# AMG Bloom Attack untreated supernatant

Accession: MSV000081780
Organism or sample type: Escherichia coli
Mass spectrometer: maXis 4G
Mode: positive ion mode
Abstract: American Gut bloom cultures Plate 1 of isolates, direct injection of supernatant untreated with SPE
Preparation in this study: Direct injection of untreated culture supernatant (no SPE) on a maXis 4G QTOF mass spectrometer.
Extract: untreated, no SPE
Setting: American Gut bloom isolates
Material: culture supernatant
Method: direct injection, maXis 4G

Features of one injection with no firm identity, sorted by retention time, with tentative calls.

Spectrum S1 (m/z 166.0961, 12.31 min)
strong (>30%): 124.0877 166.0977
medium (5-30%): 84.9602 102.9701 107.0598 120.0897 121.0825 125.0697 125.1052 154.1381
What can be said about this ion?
Neutral losses: CH2O2 to 120.0897. Small ions: 107.0598 C6H7N2+. No confident formula. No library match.

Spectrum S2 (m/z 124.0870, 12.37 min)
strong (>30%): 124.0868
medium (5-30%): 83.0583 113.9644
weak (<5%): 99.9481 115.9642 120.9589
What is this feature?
Ion formula probably C6H10N3+.

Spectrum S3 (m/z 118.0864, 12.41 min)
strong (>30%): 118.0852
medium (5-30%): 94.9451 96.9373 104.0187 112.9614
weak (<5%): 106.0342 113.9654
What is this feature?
Ion formula probably C5H12NO2+.
